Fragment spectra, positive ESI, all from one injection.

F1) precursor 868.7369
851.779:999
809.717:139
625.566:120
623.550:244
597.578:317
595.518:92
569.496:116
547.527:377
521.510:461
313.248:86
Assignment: Best ion formula, uncertain: C55H98NO6+. RT = 68.7 min

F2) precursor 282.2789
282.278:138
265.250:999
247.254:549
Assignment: Best ion formula, uncertain: C18H36NO+. RT = 68.8 min

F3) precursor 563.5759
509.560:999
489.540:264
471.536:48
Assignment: Best ion formula, uncertain: C38H75O2+. A better scan would help confirm this. RT = 68.9 min

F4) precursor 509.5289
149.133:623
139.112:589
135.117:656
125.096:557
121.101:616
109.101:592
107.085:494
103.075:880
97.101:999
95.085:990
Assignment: Best ion formula, uncertain: C34H69O2+. Class: Fatty Acyls. (p = 0.80). RT = 68.9 min.
Fragment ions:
  m/z 149.133 C11H17+
  m/z 139.112 C9H15O+
  m/z 135.117 C10H15+
  m/z 125.096 C8H13O+
  m/z 121.101 C9H13+
  m/z 109.101 C8H13+
  m/z 107.085 C8H11+
  m/z 103.075 C5H11O2+
  m/z 97.101 C7H13+
  m/z 95.085 C7H11+

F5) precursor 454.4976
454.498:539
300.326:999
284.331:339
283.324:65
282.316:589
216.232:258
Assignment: Likely formula C30H64NO ([M]+, ion C30H64NO+). (p = 0.78). RT = 69.0 min.
Fragment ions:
  m/z 454.498 precursor
  m/z 300.326 C19H42NO+
  m/z 284.331 C19H42N+
  m/z 282.316 C19H40N+
  m/z 216.232 C13H30NO+

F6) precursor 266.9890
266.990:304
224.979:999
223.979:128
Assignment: Reads as inorganic or metal-containing ion. (p = 0.80). RT = 69.1 min

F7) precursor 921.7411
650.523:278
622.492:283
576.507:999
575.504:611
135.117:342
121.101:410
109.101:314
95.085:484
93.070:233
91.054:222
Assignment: Best ion formula, uncertain: C52H103N2NaO7P+. Another ion of the same compound would help confirm this. (p = 0.59). RT = 69.3 min.
Fragment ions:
  m/z 650.523 C37H74NNaO4P+
  m/z 622.492 C35H70NNaO4P+
  m/z 135.117 C10H15+
  m/z 121.101 C9H13+
  m/z 109.101 C8H13+
  m/z 95.085 C7H11+
  m/z 93.070 C7H9+
  m/z 91.054 C7H7+

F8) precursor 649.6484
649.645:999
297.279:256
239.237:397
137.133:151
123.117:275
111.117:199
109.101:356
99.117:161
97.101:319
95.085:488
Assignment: Candidate ion formulas, none certain: C43H85O3+ (score 0.88, explains 100%). The first would be C43H84O3 as [M+H]+. If C43H85O3+: assigned ions: 297.279 C19H37O2+, 239.237 C16H31O+, 137.133 C10H17+, 123.117 C9H15+, 111.117 C8H15+, 109.101 C8H13+, 99.117 C7H15+, 97.101 C7H13+, 95.085 C7H11+. RT = 69.4 min

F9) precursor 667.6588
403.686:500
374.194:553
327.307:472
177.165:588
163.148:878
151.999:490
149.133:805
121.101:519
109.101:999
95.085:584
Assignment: Best ion formula, uncertain: C43H87O4+. A better scan would help confirm this. (p = 0.75). RT = 69.4 min.
Fragment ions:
  m/z 177.165 C13H21+
  m/z 163.148 C12H19+
  m/z 149.133 C11H17+
  m/z 121.101 C9H13+
  m/z 109.101 C8H13+
  m/z 95.085 C7H11+

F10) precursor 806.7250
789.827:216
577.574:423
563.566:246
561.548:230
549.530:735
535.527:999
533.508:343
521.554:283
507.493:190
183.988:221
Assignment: The ion is C50H96NO6+. A better scan would help confirm this. RT = 69.5 min

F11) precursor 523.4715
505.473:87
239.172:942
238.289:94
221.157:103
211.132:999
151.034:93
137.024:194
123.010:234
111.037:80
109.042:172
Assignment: The ion is C33H63O4+. A better scan would help confirm this. RT = 69.6 min

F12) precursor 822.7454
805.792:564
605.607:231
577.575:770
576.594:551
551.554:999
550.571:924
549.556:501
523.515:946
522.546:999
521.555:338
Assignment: Best ion formula, uncertain: C51H98NO6+. What was isolated is the M+2 isotope of that ion. RT = 69.6 min

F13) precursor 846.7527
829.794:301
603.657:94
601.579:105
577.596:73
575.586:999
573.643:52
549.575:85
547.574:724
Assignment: Best ion formula, uncertain: C53H100NO6+. A better scan would help confirm this. RT = 69.7 min

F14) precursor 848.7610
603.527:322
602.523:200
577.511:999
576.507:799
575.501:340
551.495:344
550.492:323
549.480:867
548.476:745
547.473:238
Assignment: The ion is C53H100NO6+. What was isolated is the M+2 isotope of that ion. RT = 69.7 min

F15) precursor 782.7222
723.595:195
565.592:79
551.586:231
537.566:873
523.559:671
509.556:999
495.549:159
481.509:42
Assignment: Best ion formula, uncertain: C48H96NO6+. RT = 69.9 min

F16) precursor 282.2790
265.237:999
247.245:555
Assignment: Best ion formula, uncertain: C18H36NO+. A better scan would help confirm this. Much of the strong signal is not assigned to this ion. RT = 70.0 min

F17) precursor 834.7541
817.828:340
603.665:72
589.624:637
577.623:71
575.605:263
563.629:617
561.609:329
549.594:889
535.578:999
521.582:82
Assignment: Best ion formula, uncertain: C52H100NO6+. A better scan would help confirm this. RT = 70.0 min

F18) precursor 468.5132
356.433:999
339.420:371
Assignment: The ion is C31H66NO+. A better scan would help confirm this. Much of the strong signal is not assigned to this ion. RT = 70.0 min

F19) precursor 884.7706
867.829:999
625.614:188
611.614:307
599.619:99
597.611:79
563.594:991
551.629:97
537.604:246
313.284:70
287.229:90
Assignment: Best ion formula, uncertain: C56H102NO6+. RT = 70.0 min

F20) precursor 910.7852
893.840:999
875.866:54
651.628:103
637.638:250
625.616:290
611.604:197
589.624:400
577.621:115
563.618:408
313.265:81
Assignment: Best ion formula, uncertain: C58H104NO6+. RT = 70.0 min

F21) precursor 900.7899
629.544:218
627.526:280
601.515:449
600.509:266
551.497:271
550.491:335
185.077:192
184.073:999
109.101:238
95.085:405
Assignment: By mass alone: 109.101 C8H13+, 95.085 C7H11+. RT = 70.2 min

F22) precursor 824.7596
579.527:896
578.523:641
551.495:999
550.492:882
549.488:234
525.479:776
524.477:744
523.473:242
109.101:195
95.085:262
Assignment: Best ion formula, uncertain: C51H100NO6+. What was isolated is the M+2 isotope of that ion. RT = 70.3 min

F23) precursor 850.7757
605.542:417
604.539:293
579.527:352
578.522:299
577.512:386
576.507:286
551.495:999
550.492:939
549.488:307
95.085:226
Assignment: Best ion formula, uncertain: C53H102NO6+. What was isolated is the M+2 isotope of that ion. RT = 70.4 min

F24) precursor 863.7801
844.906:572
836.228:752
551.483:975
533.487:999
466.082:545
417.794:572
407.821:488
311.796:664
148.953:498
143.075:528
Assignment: Best ion formula, uncertain: C53H103N2O6+. Another ion of the same compound would help confirm this. RT = 70.4 min

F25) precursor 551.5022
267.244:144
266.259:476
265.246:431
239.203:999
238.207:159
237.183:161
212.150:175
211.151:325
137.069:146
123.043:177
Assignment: The ion is C35H67O4+. A better scan would help confirm this. RT = 70.4 min

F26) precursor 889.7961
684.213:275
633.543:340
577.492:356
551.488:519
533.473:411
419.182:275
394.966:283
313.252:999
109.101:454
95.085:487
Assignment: Best ion formula, uncertain: C55H105N2O6+. Another ion of the same compound would help confirm this. (p = 0.64). RT = 70.4 min.
Fragment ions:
  m/z 633.543 C40H73O5+
  m/z 577.492 C35H65N2O4+
  m/z 313.252 C22H33O+
  m/z 109.101 C8H13+
  m/z 95.085 C7H11+

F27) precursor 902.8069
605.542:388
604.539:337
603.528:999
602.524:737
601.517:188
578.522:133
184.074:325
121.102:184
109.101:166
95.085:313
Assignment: By mass alone: 121.102 C9H13+, 109.101 C8H13+, 95.085 C7H11+. RT = 70.6 min

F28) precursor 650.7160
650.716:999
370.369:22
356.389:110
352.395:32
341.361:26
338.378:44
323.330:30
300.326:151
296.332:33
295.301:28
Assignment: Candidate ion formulas, none certain: C44H92NO+ (score 0.56, explains 66%). If C44H92NO+: main product ions: 356.389 C23H50NO+, 352.395 C24H50N+, 338.378 C23H48N+, 323.330 C22H43O+, 300.326 C19H42NO+, 296.332 C20H42N+, 295.301 C20H39O+. RT = 70.6 min

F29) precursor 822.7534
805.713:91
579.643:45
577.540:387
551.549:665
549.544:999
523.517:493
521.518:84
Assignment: Best ion formula, uncertain: C51H100NO6+. A better scan would help confirm this. RT = 70.6 min

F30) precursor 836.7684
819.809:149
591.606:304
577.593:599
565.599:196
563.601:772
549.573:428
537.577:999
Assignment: The ion is C52H102NO6+. A better scan would help confirm this. RT = 70.7 min

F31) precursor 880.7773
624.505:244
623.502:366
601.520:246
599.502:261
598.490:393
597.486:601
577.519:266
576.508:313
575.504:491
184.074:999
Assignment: Unassigned. RT = 70.7 min

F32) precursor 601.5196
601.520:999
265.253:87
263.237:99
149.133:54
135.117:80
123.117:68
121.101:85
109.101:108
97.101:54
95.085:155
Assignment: Likely formula C39H70O5 ([M+H-H2O]+, ion C39H69O4+). (p = 0.85). RT = 70.7 min.
Fragment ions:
  m/z 601.520 precursor
  m/z 265.253 C18H33O+
  m/z 263.237 C18H31O+
  m/z 149.133 C11H17+
  m/z 135.117 C10H15+
  m/z 123.117 C9H15+
  m/z 121.101 C9H13+
  m/z 109.101 C8H13+
  m/z 97.101 C7H13+
  m/z 95.085 C7H11+

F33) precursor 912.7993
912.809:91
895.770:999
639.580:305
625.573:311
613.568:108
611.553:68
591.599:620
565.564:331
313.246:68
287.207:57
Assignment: Best ion formula, uncertain: C58H106NO6+. A better scan would help confirm this. RT = 70.7 min

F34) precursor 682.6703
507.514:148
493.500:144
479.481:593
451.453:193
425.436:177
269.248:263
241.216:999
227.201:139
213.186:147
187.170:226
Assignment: Tentatively 9-hexadecanoyloxyheptacosanoic acid, CCCCCCCCCCCCCCCCCCC(CCCCCCCC(=O)O)OC(=O)CCCCCCCCCCCCCCC or a related isomer (C43H84O4, [M+NH4]+). (p = 0.51). RT = 70.7 min.
Fragment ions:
  m/z 507.514 C34H67O2+
  m/z 493.500 C33H65O2+
  m/z 479.481 C32H63O2+
  m/z 425.436 C28H57O2+
  m/z 269.248 C17H33O2+
  m/z 241.216 C15H29O2+
  m/z 227.201 C14H27O2+
  m/z 213.186 C13H25O2+
  m/z 187.170 C11H23O2+

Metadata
Species: Homo sapiens
MS platform: LTQ Orbitrap Velos
Study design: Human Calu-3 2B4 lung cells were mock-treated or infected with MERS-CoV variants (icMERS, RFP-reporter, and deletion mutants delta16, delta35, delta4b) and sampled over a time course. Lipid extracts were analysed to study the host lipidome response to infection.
This injection: material: Calu-3 2B4 cells; time: 12 hours; treatment: icMERS-CoV infection; method: lipidomics, positive mode
Study: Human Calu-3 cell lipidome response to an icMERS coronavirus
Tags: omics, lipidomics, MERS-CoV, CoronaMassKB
